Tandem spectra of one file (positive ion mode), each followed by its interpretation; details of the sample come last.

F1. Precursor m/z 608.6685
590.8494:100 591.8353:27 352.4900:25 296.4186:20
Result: Likely inorganic or metal-containing ion. This scan alone may not settle the call. Confidence 0.76. It comes off at 79.4 min.

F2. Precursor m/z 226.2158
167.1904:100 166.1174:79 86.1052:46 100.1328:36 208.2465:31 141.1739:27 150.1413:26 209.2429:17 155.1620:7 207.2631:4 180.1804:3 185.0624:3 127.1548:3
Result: Ion formula probably C14H28NO+. This scan alone may not settle the call. Some main peaks are unassigned, so the spectrum may be mixed. It comes off at 79.4 min.

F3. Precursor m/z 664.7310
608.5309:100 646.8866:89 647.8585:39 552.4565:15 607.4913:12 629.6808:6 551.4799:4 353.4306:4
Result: Likely inorganic or metal-containing ion. This scan alone may not settle the call. Confidence 0.78. It comes off at 79.5 min.

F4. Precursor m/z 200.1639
158.1171:100[C8H16NO2+ (C3H6 lost)] 116.1066:83[C6H14NO+ (C5H8O lost)] 139.1225:37 200.1640:37[precursor] 140.1258:15 98.0961:14[C6H12N+] 140.1065:11[C8H14NO+ (C3H8O lost)] 97.0757:4 99.0802:2 158.1516:2
Result: C11H22NO2+; most likely C11H21NO2 as [M+H]+. No structure assigned. Confidence 0.74. It comes off at 79.5 min.

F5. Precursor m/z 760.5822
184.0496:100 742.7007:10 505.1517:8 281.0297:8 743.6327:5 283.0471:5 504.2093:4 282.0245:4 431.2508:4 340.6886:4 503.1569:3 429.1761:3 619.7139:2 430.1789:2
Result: Ion formula probably C42H83NO8P+. Class: Glycerophospholipids. Confidence 0.90. It comes off at 79.6 min.

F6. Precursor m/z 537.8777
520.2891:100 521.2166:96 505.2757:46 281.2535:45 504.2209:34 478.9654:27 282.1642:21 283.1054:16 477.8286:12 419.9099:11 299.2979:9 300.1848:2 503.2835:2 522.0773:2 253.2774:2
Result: Likely inorganic or metal-containing ion. This scan alone may not settle the call. Confidence 0.78. It comes off at 79.7 min.

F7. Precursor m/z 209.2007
209.2007:100[precursor] 100.1120:6[C6H14N+] 182.1899:4[C12H24N+ (HCN lost)] 139.1227:2[C8H15N2+ (C5H10 lost)] 153.1384:1[C9H17N2+ (C4H8 lost)] 166.1588:1[C11H20N+ (C2H5N lost)]
Result: C13H25N2+; most likely C13H24N2 as [M+H]+. No structure assigned. Confidence 0.82. It comes off at 79.8 min.

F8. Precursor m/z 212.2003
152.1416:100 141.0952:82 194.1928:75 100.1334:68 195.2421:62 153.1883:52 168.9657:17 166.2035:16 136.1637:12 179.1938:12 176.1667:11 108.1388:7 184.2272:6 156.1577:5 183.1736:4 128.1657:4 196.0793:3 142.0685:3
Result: The ion is C13H26NO+. Some main peaks are unassigned, so the spectrum may be mixed. It comes off at 79.9 min.

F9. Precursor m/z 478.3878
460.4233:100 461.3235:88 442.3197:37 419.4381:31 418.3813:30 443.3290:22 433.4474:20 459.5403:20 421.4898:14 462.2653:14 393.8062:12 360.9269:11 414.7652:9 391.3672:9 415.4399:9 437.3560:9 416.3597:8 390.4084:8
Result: Ion formula probably C29H52NO4+. This scan alone may not settle the call. Some main peaks are unassigned, so the spectrum may be mixed. It comes off at 79.9 min.

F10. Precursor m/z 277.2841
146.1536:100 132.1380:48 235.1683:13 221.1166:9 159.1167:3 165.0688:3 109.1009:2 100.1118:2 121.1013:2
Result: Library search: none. No formula scored well. Small ions: 146.1536 C8H20NO+, 132.1380 C7H18NO+. It comes off at 80.0 min.

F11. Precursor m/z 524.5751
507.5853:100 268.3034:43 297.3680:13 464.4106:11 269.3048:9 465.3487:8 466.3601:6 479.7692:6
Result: Ion formula probably C35H74NO+. It comes off at 80.0 min.

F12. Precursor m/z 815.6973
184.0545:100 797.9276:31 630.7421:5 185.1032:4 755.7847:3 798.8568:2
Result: Ion formula probably C47H96N2O6P+. Some main peaks are unassigned, so the spectrum may be mixed. It comes off at 80.1 min.

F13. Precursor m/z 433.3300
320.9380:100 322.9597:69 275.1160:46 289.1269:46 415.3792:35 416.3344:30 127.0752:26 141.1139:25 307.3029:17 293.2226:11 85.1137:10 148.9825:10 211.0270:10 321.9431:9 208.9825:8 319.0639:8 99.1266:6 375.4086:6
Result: Ion formula probably C27H45O4+. Some main peaks are unassigned, so the spectrum may be mixed. It comes off at 80.1 min.

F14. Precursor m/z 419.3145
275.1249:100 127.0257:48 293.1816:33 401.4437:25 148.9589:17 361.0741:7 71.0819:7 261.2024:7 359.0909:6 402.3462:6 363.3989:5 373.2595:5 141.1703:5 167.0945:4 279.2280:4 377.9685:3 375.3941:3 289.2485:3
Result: Ion formula probably C26H43O4+. This scan alone may not settle the call. Some main peaks are unassigned, so the spectrum may be mixed. It comes off at 80.1 min.

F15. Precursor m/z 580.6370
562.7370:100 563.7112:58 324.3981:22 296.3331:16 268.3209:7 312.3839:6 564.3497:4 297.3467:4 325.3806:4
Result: Likely inorganic or metal-containing ion. Confidence 0.80. It comes off at 80.2 min.

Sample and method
Organism: Homo sapiens
MS platform: LTQ Orbitrap Velos
Preparation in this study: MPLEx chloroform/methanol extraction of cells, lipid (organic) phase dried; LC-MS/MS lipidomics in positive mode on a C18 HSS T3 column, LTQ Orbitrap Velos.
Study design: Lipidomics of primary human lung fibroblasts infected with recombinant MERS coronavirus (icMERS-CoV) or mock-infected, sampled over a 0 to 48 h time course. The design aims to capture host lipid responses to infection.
Time: 48 h
Treatment: mock infection (control)
Material: primary lung fibroblasts
Method: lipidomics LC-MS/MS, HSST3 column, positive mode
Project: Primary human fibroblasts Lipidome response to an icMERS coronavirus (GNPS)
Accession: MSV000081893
